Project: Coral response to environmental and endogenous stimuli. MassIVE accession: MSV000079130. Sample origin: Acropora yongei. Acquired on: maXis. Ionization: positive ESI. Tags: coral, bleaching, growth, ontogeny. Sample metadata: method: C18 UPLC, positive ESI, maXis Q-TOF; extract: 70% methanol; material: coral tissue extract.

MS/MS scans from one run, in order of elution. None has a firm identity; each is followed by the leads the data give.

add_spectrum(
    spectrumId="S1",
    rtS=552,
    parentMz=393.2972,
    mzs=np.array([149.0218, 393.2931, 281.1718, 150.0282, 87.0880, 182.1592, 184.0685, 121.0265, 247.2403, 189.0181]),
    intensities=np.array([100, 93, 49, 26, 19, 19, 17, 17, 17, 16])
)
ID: [M+Na]+ of C22H42O4; best candidate, uncertain: Di(2-ethylhexyl) adipate, CCCCC(CC)COC(=O)CCCCC(=O)OCC(CC)CCCC. Likely class: Fatty Acyls. A better scan would help confirm this.
Candidates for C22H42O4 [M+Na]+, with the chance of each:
0.60 Di(2-ethylhexyl) adipate, CCCCC(CC)COC(=O)CCCCC(=O)OCC(CC)CCCC
0.13 Dioctyl adipate, CCCCCCCCOC(=O)CCCCC(=O)OCCCCCCCC
0.03 bis(6-methylheptyl) hexanedioate, CC(C)CCCCCOC(=O)CCCCC(=O)OCCCCCC(C)C
0.24 not listed
Assigned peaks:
281.1718 C14H26NaO4+
393.2931 C22H42NaO4+ precursor

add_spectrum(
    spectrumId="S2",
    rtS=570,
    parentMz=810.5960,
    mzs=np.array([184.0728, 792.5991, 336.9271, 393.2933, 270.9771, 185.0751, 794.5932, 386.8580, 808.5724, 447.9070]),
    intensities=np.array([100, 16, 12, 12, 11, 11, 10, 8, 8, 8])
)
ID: Likely the lipid PC 38:4 (C46H84NO8P, [M+H]+).
Assigned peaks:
184.0728 C5H15NO4P+
792.5991 C46H83NO7P+ loss of H2O

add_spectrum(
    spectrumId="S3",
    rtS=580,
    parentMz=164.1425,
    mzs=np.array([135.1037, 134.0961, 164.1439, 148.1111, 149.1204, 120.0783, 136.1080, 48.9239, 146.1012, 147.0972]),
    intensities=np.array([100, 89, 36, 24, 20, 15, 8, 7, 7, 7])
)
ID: Likely formula C11H17N ([M+H]+, ion C11H18N+). A better scan would help confirm this.
Assigned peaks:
134.0961 C9H12N+ loss of C2H6
148.1111 C10H14N+ loss of CH4
164.1439 C11H18N+ precursor

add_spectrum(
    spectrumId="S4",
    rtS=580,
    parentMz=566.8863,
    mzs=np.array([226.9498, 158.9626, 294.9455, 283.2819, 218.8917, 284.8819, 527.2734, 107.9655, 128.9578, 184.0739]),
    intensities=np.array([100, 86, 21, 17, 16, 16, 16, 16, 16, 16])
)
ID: Reads as inorganic or metal-containing ion. A better scan would help confirm this.

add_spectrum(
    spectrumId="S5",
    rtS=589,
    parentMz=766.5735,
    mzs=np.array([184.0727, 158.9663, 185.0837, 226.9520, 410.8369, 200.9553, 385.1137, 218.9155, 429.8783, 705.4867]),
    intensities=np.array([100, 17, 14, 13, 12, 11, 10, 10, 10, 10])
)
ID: Tentative composition C44H81NO7P+.
Assigned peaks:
184.0727 C5H15NO4P+

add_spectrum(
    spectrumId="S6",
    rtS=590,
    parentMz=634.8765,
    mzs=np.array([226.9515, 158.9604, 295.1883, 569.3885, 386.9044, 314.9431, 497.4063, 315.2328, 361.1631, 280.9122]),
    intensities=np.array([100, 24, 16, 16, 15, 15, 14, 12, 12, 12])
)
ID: Reads as inorganic or metal-containing ion. A better scan would help confirm this.

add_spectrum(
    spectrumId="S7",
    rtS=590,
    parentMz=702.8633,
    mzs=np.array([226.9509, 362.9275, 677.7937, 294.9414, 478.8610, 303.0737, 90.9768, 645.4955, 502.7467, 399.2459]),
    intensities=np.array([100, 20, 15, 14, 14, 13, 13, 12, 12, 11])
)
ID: Probably not a sample metabolite as such: salt cluster ion, C7H14O21P2Na9+. A better scan would help confirm this.

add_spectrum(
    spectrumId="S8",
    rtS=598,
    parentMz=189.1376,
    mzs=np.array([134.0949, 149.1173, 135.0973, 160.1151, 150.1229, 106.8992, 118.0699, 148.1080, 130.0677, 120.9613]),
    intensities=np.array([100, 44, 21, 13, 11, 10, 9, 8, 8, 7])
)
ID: Tentative composition C12H17N2+. A better scan would help confirm this.
Candidates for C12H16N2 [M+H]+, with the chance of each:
0.22 2-(N,2,4,6-tetramethylanilino)acetonitrile, Cc1cc(C)c(N(C)CC#N)c(C)c1
0.78 not listed
Assigned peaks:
134.0949 C9H12N+ loss of C3H5N

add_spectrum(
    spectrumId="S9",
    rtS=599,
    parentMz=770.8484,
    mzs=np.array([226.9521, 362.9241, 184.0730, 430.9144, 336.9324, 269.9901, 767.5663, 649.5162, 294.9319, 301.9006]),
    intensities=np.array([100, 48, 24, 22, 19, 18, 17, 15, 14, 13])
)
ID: Probably not a sample metabolite as such: salt cluster ion, C11H7O18F6Na10+. A better scan would help confirm this.

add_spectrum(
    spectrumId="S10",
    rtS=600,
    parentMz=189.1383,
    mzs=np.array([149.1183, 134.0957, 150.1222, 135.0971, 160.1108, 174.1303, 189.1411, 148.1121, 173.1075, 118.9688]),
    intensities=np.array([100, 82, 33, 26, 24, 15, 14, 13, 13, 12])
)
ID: Tentative composition C12H17N2+. A better scan would help confirm this.
Assigned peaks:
134.0957 C9H12N+ loss of C3H5N
148.1121 C10H14N+ loss of C2H3N
160.1108 C11H14N+ loss of CH3N
173.1075 C11H13N2+ loss of CH4

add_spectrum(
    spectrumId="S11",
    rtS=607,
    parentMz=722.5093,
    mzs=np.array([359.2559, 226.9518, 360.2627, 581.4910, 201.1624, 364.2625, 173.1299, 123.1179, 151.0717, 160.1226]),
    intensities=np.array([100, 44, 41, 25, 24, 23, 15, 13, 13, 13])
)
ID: Tentative composition C41H73NO7P+.

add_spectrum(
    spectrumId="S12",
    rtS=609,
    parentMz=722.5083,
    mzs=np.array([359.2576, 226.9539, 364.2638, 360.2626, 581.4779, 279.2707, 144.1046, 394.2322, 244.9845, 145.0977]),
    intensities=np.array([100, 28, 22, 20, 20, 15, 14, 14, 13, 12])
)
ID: Tentative composition C41H73NO7P+.
Assigned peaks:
244.9845 C8H6O7P+
279.2707 C19H35O+
359.2576 C23H35O3+

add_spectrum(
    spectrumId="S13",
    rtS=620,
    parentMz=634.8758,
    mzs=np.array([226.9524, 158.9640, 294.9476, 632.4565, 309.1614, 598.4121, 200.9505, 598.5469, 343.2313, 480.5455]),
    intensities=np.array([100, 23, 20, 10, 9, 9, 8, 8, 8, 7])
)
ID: Reads as inorganic or metal-containing ion. A better scan would help confirm this.

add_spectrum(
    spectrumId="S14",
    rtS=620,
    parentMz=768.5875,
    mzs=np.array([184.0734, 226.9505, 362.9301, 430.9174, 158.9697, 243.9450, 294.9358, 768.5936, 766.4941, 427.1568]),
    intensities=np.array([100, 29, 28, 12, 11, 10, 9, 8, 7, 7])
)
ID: Tentative composition C44H83NO7P+.
Assigned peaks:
158.9697 CH4O7P+
184.0734 C5H15NO4P+
768.5936 C44H83NO7P+ precursor

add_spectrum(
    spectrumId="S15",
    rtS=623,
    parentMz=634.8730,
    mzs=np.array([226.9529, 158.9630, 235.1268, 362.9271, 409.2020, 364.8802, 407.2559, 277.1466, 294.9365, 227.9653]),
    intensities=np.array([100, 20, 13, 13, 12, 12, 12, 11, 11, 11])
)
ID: Reads as inorganic or metal-containing ion. A better scan would help confirm this.

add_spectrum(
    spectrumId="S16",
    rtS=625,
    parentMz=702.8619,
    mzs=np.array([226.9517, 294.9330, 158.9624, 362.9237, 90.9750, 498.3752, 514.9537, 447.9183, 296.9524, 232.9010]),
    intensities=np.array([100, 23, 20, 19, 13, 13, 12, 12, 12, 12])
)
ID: Probably not a sample metabolite as such: salt cluster ion, C7H14O21P2Na9+. A better scan would help confirm this.

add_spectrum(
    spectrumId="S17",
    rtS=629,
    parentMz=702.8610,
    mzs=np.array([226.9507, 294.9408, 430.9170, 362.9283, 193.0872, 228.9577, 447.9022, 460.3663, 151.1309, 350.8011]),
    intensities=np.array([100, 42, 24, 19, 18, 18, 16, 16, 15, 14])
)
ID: Probably not a sample metabolite as such: salt cluster ion, C7H14O21P2Na9+. A better scan would help confirm this.

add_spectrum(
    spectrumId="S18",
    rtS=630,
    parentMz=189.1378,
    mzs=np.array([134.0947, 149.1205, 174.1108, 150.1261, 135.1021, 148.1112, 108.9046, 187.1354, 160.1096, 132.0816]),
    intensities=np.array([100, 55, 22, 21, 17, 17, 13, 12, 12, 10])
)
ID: Tentative composition C12H17N2+.
Assigned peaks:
132.0816 C9H10N+ loss of C3H7N
134.0947 C9H12N+ loss of C3H5N
148.1112 C10H14N+ loss of C2H3N

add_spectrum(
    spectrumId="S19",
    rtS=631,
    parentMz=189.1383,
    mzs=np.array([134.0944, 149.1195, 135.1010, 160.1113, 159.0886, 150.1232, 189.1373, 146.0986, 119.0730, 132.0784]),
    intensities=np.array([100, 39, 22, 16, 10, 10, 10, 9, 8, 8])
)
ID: Composition C12H17N2+; not identified further. Much of the strong signal is not assigned to this ion.

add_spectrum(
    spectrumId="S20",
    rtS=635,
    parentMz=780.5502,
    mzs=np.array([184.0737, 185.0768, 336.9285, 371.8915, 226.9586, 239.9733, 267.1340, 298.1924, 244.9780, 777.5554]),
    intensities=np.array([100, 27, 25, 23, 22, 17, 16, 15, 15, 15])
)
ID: A weak lead: PC 36:5, C44H78NO8P, [M+H]+. Much of the strong signal is not assigned to this ion.

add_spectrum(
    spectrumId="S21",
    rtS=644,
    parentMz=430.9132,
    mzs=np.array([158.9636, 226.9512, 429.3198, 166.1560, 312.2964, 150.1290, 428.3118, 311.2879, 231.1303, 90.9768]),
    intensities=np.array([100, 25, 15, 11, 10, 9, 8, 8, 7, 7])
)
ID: Reads as inorganic or metal-containing ion.

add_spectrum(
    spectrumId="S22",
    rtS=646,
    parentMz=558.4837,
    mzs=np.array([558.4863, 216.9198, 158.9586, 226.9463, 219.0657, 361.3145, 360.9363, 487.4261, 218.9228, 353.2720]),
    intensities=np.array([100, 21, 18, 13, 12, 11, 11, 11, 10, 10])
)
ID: Tentative composition C34H65NNaO3+. This ion alone may not settle the call.

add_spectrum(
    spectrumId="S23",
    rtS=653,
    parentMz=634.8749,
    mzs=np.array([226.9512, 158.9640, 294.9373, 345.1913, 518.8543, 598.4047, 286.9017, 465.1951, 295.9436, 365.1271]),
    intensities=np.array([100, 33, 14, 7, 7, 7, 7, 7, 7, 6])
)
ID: Reads as inorganic or metal-containing ion. A better scan would help confirm this.

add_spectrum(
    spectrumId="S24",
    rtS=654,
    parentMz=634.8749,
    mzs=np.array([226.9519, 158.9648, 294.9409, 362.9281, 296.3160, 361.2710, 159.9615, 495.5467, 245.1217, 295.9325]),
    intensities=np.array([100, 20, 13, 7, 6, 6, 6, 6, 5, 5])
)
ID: Reads as inorganic or metal-containing ion.

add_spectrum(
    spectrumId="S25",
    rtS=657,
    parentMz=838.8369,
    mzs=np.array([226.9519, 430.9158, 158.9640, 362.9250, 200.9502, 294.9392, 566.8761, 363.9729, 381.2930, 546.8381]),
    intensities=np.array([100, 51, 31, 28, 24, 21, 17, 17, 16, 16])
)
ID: Probably not a sample metabolite as such: salt cluster ion, C9H8O17F12P2Na7+. A better scan would help confirm this.

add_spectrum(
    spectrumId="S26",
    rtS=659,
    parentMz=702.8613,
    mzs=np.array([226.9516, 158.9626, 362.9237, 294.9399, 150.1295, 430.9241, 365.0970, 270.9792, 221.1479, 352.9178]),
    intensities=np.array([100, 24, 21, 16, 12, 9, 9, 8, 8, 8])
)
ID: Probably not a sample metabolite as such: salt cluster ion, C7H14O21P2Na9+. A better scan would help confirm this.

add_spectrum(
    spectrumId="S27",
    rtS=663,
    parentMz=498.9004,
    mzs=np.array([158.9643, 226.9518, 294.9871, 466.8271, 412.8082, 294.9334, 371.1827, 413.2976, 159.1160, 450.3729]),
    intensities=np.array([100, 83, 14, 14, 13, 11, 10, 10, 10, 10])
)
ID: Reads as inorganic or metal-containing ion. A better scan would help confirm this.

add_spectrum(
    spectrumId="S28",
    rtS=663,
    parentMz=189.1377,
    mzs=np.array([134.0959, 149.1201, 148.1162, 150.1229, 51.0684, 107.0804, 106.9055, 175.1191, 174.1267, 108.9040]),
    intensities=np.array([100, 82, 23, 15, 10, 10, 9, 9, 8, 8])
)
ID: Tentative composition C12H17N2+. A better scan would help confirm this.
Assigned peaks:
134.0959 C9H12N+ loss of C3H5N

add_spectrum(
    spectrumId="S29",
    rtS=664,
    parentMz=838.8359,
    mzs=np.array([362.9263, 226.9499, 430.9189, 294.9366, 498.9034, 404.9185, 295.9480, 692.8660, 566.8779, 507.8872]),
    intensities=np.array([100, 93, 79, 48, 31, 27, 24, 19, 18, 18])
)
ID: Probably not a sample metabolite as such: salt cluster ion, C9H8O17F12P2Na7+. A better scan would help confirm this.

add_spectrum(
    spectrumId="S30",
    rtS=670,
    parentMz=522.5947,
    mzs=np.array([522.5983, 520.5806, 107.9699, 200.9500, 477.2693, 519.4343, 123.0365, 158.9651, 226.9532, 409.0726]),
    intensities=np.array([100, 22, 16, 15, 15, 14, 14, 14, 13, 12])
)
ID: Tentative composition C36H76N+.
